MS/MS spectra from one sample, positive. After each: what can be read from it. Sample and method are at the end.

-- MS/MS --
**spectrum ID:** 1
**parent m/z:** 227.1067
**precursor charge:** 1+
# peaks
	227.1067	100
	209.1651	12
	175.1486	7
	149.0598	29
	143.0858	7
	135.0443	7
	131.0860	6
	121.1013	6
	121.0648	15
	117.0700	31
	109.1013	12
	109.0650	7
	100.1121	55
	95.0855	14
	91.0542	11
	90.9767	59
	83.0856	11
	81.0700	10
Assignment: C15H15O2+; most likely C15H14O2 as [M+H]+. No structure assigned. Retention 3.9 min.

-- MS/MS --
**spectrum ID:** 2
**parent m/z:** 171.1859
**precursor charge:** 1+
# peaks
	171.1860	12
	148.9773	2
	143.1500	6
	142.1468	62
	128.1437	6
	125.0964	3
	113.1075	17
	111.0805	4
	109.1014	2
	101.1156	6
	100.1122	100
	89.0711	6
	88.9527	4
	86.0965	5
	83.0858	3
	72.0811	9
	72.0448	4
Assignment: C10H23N2+; most likely C10H22N2 as [M+H]+. No structure assigned. Retention 3.7 min.
Structure candidates for C10H22N2 [M+H]+, most likely first: N,N,N',N'-tetraethylethene-1,2-diamine, CCN(C=CN(CC)CC)CC (17%) | none of these (83%)
Peak assignments: 171.1860 = precursor | 128.1437 = C8H18N+ loss of C2H5N | 113.1075 = C6H13N2+ loss of C4H10 | 100.1122 = C6H14N+ loss of C4H9N | 86.0965 = C5H12N+ loss of C5H11N | 72.0811 = C4H10N+ loss of C6H13N

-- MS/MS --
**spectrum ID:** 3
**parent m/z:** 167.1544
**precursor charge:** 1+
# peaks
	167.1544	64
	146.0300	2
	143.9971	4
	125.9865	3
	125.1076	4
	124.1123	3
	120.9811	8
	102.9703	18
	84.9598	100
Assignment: Tentative composition C10H19N2+. The call may need more than this one scan. Some main peaks are unassigned, so the spectrum may be mixed. Retention 4.3 min.

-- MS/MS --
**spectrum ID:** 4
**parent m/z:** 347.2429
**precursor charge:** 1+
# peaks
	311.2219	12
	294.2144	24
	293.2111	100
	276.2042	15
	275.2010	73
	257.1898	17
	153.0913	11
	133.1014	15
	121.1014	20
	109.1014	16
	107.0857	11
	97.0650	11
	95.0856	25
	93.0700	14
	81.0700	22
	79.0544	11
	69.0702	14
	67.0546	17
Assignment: C18H35O6+; most likely C18H34O6 as [M+H]+. No structure assigned. Class: Fatty Acyls. Retention 3.8 min.
Structure candidates for C18H34O6 [M+H]+, most likely first: Phloionic acid, O=C(O)CCCCCCCC(O)C(O)CCCCCCCC(=O)O (30%) | none of these (70%)
Peak assignments: 311.2219 = C18H31O4+ loss of 2 H2O | 293.2111 = C18H29O3+ loss of 3 H2O | 275.2010 = C18H27O2+ loss of H8O4 | 257.1898 = C18H25O+ loss of H10O5 | 153.0913 = C9H13O2+ | 133.1014 = C10H13+ | 121.1014 = C9H13+ | 109.1014 = C8H13+ | 107.0857 = C8H11+ | 97.0650 = C6H9O+ | 95.0856 = C7H11+ | 93.0700 = C7H9+ | 81.0700 = C6H9+ | 79.0544 = C6H7+ | 69.0702 = C5H9+ | 67.0546 = C5H7+

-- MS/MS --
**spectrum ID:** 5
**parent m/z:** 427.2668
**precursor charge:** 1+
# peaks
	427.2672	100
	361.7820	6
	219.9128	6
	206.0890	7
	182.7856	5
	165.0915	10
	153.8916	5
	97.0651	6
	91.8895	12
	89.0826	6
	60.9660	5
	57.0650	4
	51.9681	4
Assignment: Ion formula C21H40NaO7+; adduct and structure open. This ion alone may not settle the call. Retention 4.2 min.

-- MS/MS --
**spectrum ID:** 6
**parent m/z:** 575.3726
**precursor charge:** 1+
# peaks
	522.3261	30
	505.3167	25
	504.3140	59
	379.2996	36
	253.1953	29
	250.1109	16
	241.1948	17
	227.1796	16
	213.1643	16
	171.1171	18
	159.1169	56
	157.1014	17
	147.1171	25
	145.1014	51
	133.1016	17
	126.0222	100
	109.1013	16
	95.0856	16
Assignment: Tentatively CC(CCCC(C)C1CCC2C3C(O)CC4CC(O)CCC4(C)C3CC(O)C12C)C(=O)NCCS(=O)(=O)O or a related isomer (C29H51NO7S, [M+NH4]+). Retention 4.1 min.
Structure candidates for C29H51NO7S [M+NH4]+, most likely first: CC(CCCC(C)C1CCC2C3C(O)CC4CC(O)CCC4(C)C3CC(O)C12C)C(=O)NCCS(=O)(=O)O (27%) | CC(CCCC(C)C1CCC2C3C(O)CC4CC(O)CC(O)C4(C)C3CCC12C)C(=O)NCCS(=O)(=O)O (3%) | none of these (70%)
Peak assignments: 522.3261 = C29H48NO5S+ loss of 2 H2O + NH3 | 504.3140 = C29H46NO4S+ loss of H9NO3 | 253.1953 = C19H25+ | 250.1109 = C10H20NO4S+ | 241.1948 = C18H25+ | 227.1796 = C17H23+ | 213.1643 = C16H21+ | 171.1171 = C13H15+ | 159.1169 = C12H15+ | 157.1014 = C12H13+ | 147.1171 = C11H15+ | 145.1014 = C11H13+ | 133.1016 = C10H13+ | 126.0222 = C2H8NO3S+ | 109.1013 = C8H13+ | 95.0856 = C7H11+

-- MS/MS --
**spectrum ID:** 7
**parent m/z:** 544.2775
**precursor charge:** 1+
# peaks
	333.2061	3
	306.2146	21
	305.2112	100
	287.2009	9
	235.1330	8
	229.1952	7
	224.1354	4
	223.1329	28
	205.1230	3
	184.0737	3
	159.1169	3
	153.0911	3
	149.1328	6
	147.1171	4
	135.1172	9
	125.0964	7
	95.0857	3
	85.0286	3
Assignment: Tentative composition C26H42NO11+. Retention 3.7 min.
Peak assignments: 305.2112 = C19H29O3+ | 287.2009 = C19H27O2+ | 235.1330 = C14H19O3+ | 229.1952 = C17H25+ | 223.1329 = C13H19O3+ | 149.1328 = C11H17+ | 147.1171 = C11H15+ | 135.1172 = C10H15+ | 125.0964 = C8H13O+

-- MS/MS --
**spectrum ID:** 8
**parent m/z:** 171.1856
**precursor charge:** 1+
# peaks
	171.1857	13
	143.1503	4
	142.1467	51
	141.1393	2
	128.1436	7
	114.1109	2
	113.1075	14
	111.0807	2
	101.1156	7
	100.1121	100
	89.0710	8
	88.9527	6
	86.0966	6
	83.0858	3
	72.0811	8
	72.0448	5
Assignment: C10H23N2+; most likely C10H22N2 as [M+H]+. No structure assigned. Retention 4.2 min.
Structure candidates for C10H22N2 [M+H]+, most likely first: N,N,N',N'-tetraethylethene-1,2-diamine, CCN(C=CN(CC)CC)CC (17%) | none of these (83%)
Peak assignments: 171.1857 = precursor | 128.1436 = C8H18N+ loss of C2H5N | 113.1075 = C6H13N2+ loss of C4H10 | 100.1121 = C6H14N+ loss of C4H9N | 86.0966 = C5H12N+ loss of C5H11N | 72.0811 = C4H10N+ loss of C6H13N

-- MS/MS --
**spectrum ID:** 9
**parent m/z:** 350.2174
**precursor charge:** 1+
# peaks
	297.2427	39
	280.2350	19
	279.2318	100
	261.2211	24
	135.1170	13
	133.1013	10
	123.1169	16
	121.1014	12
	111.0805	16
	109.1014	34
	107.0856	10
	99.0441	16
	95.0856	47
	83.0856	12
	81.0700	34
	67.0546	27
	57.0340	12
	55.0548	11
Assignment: Tentative composition C16H32NO7+. This ion alone may not settle the call. Retention 3.8 min.
Peak assignments: 135.1170 = C10H15+ | 133.1013 = C10H13+ | 123.1169 = C9H15+ | 121.1014 = C9H13+ | 111.0805 = C7H11O+ | 109.1014 = C8H13+ | 107.0856 = C8H11+ | 99.0441 = C5H7O2+ | 95.0856 = C7H11+ | 83.0856 = C6H11+ | 81.0700 = C6H9+ | 67.0546 = C5H7+ | 57.0340 = C3H5O+ | 55.0548 = C4H7+

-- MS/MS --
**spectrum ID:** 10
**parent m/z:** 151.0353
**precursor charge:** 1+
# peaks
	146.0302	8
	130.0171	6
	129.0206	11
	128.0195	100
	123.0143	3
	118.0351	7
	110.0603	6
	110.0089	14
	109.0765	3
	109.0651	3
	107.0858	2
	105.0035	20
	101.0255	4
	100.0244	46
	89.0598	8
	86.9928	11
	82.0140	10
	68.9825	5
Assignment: Reads as magnesium adduct ion (MgC5H7N2O2+). Retention 3.9 min.

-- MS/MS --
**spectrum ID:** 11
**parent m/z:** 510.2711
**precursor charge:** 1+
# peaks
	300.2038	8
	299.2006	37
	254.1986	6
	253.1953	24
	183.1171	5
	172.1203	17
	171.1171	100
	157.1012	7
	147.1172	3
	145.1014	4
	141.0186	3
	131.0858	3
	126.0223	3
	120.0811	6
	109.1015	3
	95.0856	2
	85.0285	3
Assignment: Tentative composition C26H40NO9+. Retention 3.9 min.
Peak assignments: 299.2006 = C20H27O2+ | 253.1953 = C19H25+ | 183.1171 = C14H15+ | 171.1171 = C13H15+ | 157.1012 = C12H13+ | 145.1014 = C11H13+

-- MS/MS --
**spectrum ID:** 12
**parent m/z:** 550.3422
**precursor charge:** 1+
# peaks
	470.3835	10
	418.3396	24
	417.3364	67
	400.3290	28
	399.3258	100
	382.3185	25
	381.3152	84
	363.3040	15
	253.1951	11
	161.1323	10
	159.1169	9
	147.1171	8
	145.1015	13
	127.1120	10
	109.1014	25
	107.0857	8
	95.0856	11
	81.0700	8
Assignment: Ion formula C27H52NO8S+; adduct and structure open. Retention 4.2 min.

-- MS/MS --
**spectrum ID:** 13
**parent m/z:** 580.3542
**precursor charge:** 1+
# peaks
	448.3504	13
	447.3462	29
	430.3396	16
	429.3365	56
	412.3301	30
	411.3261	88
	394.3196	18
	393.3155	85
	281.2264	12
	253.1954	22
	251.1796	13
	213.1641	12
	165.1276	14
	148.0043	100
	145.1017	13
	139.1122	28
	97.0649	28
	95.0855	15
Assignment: Fragments with one fitting formula: 165.1276 C11H17O+, 145.1017 C11H13+, 139.1122 C9H15O+, 97.0649 C6H9O+, 95.0855 C7H11+. No formula scored well. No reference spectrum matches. Retention 3.9 min.

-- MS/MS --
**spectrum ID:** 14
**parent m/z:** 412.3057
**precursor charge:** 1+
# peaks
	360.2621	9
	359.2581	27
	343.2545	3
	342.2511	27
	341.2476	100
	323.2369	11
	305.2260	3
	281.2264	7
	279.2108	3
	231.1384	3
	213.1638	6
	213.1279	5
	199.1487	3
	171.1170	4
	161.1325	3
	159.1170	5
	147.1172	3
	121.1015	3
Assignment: Tentatively Norcholic acid, CC(CC(=O)O)C1CCC2C3C(O)CC4CC(O)CCC4(C)C3CC(O)C12C (C23H38O5, [M+NH4]+). Class: Steroids and steroid derivatives. Retention 4.0 min.
Structure candidates for C23H38O5 [M+NH4]+, most likely first: Norcholic acid, CC(CC(=O)O)C1CCC2C3C(O)CC4CC(O)CCC4(C)C3CC(O)C12C (53%) | CC(CCC(=O)O)C1CCC2C1C(O)CC1C2C(O)CC2CC(O)CCC21C (8%) | CC(CCC(=O)O)C1CCC2C3C(O)CC4CC(O)CCC4C3CC(O)C12C (5%) | Noravicholic acid, CC(CC(=O)O)C1C(O)CC2C3C(O)CC4CC(O)CCC4(C)C3CCC21C (4%) | CC(CCC(=O)O)C1C(O)CC2C1CCC1C2C(O)CC2CC(O)CCC21C (4%) | none of these (26%)
Peak assignments: 359.2581 = C23H35O3+ loss of 2 H2O + NH3 | 341.2476 = C23H33O2+ loss of H9NO3 | 323.2369 = C23H31O+ loss of H11NO4 | 281.2264 = C21H29+ | 213.1638 = C16H21+ | 213.1279 = C15H17O+ | 171.1170 = C13H15+ | 159.1170 = C12H15+

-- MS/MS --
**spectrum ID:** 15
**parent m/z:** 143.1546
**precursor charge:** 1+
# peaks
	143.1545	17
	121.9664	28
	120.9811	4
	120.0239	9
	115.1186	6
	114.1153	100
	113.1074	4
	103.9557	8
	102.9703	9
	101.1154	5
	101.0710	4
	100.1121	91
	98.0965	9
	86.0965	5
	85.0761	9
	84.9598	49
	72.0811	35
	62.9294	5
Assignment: C8H19N2+; most likely C8H18N2 as [M+H]+. No structure assigned. Retention 3.9 min.
Peak assignments: 143.1545 = precursor | 113.1074 = C6H13N2+ loss of C2H6 | 100.1121 = C6H14N+ loss of C2H5N | 98.0965 = C6H12N+ loss of C2H7N | 86.0965 = C5H12N+ loss of C3H7N | 85.0761 = C4H9N2+ loss of C4H10 | 72.0811 = C4H10N+ loss of C4H9N

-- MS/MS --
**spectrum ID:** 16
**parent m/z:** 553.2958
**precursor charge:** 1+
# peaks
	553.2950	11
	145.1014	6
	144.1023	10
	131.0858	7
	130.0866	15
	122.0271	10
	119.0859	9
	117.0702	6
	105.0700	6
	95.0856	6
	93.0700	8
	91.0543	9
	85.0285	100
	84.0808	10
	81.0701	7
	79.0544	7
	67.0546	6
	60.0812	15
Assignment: Fragments with one fitting formula: 145.1014 C11H13+, 144.1023 C7H14NO2+, 131.0858 C10H11+, 130.0866 C6H12NO2+, 119.0859 C9H11+, 117.0702 C9H9+, 105.0700 C8H9+, 95.0856 C7H11+, 93.0700 C7H9+, 91.0543 C7H7+, 85.0285 C4H5O2+, 84.0808 C5H10N+, 81.0701 C6H9+, 79.0544 C6H7+, 67.0546 C5H7+, 60.0812 C3H10N+. Ranked ion formulas (unconfirmed): C28H45N2O7S+ (96% of fragment height). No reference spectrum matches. Retention 4.0 min.

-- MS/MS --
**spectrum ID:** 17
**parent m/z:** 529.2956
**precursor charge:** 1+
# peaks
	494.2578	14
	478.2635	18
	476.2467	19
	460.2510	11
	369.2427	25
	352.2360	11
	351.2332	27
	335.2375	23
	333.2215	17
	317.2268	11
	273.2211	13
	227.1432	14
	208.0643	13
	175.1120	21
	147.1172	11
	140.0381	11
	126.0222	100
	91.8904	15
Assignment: Tentative composition C26H45N2O7S+. Retention 3.7 min.
Peak assignments: 494.2578 = C26H40NO6S+ loss of H2O + NH3 | 476.2467 = C26H38NO5S+ loss of 2 H2O + NH3 | 273.2211 = C19H29O+ | 227.1432 = C16H19O+ | 208.0643 = C7H14NO4S+ | 175.1120 = C12H15O+ | 147.1172 = C11H15+ | 140.0381 = C3H10NO3S+ | 126.0222 = C2H8NO3S+

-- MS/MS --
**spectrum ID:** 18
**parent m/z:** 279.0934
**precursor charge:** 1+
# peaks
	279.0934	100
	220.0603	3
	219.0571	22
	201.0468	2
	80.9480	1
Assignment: Tentative composition C18H16OP+. Retention 4.2 min.

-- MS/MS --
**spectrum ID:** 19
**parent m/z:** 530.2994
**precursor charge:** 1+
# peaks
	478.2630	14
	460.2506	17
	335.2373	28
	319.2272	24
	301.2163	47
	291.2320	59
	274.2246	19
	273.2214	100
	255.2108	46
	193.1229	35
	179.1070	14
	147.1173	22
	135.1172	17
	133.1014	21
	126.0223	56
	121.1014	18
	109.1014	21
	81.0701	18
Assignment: Fragments with one fitting formula: 147.1173 C11H15+, 135.1172 C10H15+, 133.1014 C10H13+, 121.1014 C9H13+, 109.1014 C8H13+, 81.0701 C6H9+. No formula scored well. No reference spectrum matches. Retention 3.7 min.

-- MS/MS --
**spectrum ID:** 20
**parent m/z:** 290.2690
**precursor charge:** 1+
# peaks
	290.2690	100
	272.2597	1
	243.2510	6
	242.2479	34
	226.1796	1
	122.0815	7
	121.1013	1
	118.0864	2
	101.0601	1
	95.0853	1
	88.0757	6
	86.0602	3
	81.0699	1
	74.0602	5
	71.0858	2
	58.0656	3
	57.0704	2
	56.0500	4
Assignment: C16H36NO3+; most likely C16H35NO3 as [M+H]+. No structure assigned. Retention 4.3 min.
Structure candidates for C16H35NO3 [M+H]+, most likely first: N,N-bis(2-hydroxyethyl)dodecan-1-amine oxide, CCCCCCCCCCCC[N+]([O-])(CCO)CCO (49%) | none of these (51%)
Peak assignments: 290.2690 = precursor | 242.2479 = C15H32NO+ loss of CH4O2 | 122.0815 = C4H12NO3+ | 118.0864 = C5H12NO2+ | 101.0601 = C5H9O2+ | 88.0757 = C4H10NO+ | 86.0602 = C4H8NO+ | 74.0602 = C3H8NO+ | 71.0858 = C5H11+ | 58.0656 = C3H8N+ | 57.0704 = C4H9+ | 56.0500 = C3H6N+

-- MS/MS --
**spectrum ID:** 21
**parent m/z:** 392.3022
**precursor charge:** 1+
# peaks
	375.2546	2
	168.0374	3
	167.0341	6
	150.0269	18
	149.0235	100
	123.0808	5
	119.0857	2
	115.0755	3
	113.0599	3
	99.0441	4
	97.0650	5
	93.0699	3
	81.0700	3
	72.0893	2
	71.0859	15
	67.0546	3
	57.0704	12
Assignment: Fragments with one fitting formula: 71.0859 C5H11+, 57.0704 C4H9+. No formula scored well. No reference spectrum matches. Retention 3.8 min.

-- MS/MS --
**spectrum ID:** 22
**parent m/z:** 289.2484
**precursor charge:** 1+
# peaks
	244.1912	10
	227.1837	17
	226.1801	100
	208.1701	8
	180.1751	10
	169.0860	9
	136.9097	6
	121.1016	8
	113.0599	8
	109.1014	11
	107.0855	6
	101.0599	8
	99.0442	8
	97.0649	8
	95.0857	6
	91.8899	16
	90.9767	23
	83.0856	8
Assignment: Tentative composition C15H33N2O3+. Possibly formed in the source. Retention 3.9 min.
Peak assignments: 244.1912 = C13H26NO3+ loss of C2H7N | 226.1801 = C13H24NO2+ loss of C2H9NO | 208.1701 = C13H22NO+ loss of C2H11NO2 | 180.1751 = C12H22N+ | 121.1016 = C9H13+ | 113.0599 = C6H9O2+ | 109.1014 = C8H13+ | 107.0855 = C8H11+ | 101.0599 = C5H9O2+ | 99.0442 = C5H7O2+ | 97.0649 = C6H9O+ | 95.0857 = C7H11+ | 83.0856 = C6H11+

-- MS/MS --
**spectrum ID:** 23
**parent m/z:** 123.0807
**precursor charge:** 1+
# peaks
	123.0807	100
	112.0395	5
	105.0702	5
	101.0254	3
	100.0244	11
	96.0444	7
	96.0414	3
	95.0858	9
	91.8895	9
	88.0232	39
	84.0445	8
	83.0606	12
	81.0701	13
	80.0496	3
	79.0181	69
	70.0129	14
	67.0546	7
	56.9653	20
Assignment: C8H11O+; most likely C8H10O as [M+H]+. No structure assigned. Retention 3.8 min.

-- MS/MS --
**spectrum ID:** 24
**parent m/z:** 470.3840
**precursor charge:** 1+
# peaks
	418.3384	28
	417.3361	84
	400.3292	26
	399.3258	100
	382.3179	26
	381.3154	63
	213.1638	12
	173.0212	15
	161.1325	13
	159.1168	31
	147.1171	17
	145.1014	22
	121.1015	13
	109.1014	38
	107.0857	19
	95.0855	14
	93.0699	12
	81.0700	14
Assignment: [M+NH4]+ of C27H48O5; probably 5beta-cholestane-3alpha,7alpha,12alpha,24,26-pentol, CC(CO)C(O)CCC(C)C1CCC2C3C(O)CC4CC(O)CCC4(C)C3CC(O)C12C or a near isomer. Class: Steroids and steroid derivatives. Retention 4.1 min.
Structure candidates for C27H48O5 [M+NH4]+, most likely first: Latimerol, CC(CCCC(CO)CO)C1CCC2C3C(O)CC4CC(O)CCC4(C)C3CC(O)C12C (18%) | 5beta-Bufol, CC(CCCC(C)(O)CO)C1CCC2C3C(O)CC4CC(O)CCC4(C)C3CC(O)C12C (14%) | 5beta-cholestane-3alpha,7alpha,12alpha,24,26-pentol, CC(CO)C(O)CCC(C)C1CCC2C3C(O)CC4CC(O)CCC4(C)C3CC(O)C12C (6%) | CC(CCCC(CO)CO)C1CCC2C3C(O)CC4CC(O)CCC4(C)C3C(O)CC12C (4%) | none of these (58%)
Peak assignments: 417.3361 = C27H45O3+ loss of 2 H2O + NH3 | 399.3258 = C27H43O2+ loss of H9NO3 | 381.3154 = C27H41O+ loss of H11NO4 | 213.1638 = C16H21+ | 161.1325 = C12H17+ | 159.1168 = C12H15+ | 147.1171 = C11H15+ | 145.1014 = C11H13+ | 121.1015 = C9H13+ | 109.1014 = C8H13+ | 107.0857 = C8H11+ | 95.0855 = C7H11+ | 93.0699 = C7H9+ | 81.0700 = C6H9+

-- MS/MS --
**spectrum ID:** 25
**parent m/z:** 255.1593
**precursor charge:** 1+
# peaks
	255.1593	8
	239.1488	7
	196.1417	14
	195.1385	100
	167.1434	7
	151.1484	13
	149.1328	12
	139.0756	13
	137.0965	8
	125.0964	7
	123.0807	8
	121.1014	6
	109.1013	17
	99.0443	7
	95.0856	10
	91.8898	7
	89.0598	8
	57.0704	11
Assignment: C14H23O4+; most likely C14H22O4 as [M+H]+. No structure assigned. Retention 4.2 min.
Peak assignments: 255.1593 = precursor | 195.1385 = C12H19O2+ loss of C2H4O2 | 167.1434 = C11H19O+ loss of C3H4O3 | 151.1484 = C11H19+ | 149.1328 = C11H17+ | 139.0756 = C8H11O2+ | 137.0965 = C9H13O+ | 125.0964 = C8H13O+ | 123.0807 = C8H11O+ | 121.1014 = C9H13+ | 109.1013 = C8H13+ | 99.0443 = C5H7O2+ | 95.0856 = C7H11+ | 57.0704 = C4H9+

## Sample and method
Organism: Mus musculus
MS platform: Q Exactive
Treatment: mono-colonized with Prevotella copri
Material: feces
Title: Mono-Colonized GF Reporter Mice
Accession: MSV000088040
